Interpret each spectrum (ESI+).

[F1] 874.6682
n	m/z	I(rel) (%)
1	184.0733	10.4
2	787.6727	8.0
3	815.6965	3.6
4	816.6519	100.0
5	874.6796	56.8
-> Tentative composition C52H93NO7P+. A better scan would help confirm this. Much of the strong signal is not assigned to this ion. Retention time: 463 s.

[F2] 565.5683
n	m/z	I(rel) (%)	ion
1	281.2931	7.2	C18H37N2+
2	282.2803	15.4	C18H36NO+
3	299.3086	7.0
4	309.3276	6.8	C20H41N2+
5	310.3101	16.8	C20H40NO+
6	327.3360	8.3	C20H43N2O+
7	547.5369	3.0
8	547.5661	0.6
9	565.5648	100.0	C36H73N2O2+ (precursor)
-> Likely N-[2-(hexadecanoylamino)ethyl]octadecanamide, CCCCCCCCCCCCCCCCCC(=O)NCCNC(=O)CCCCCCCCCCCCCCC or a close isomer (C36H72N2O2, [M+H]+). Estimated probability 0.73. Retention time: 467 s.
Ranked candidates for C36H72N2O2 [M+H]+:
- N-[2-(hexadecanoylamino)ethyl]octadecanamide, CCCCCCCCCCCCCCCCCC(=O)NCCNC(=O)CCCCCCCCCCCCCCC (0.73)
- none of these (0.27)

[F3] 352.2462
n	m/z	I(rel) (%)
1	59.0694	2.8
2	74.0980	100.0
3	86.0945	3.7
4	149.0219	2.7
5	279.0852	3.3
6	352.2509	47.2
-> Composition C20H34NO4+; not identified further. A better scan would help confirm this. Retention time: 469 s.

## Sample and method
Species: Mus musculus
This injection: material: plasma; strain: C57BL/6; treatment: high-fat diet plus streptozotocin, diet reversed to control; time: 24 weeks of age
Dataset: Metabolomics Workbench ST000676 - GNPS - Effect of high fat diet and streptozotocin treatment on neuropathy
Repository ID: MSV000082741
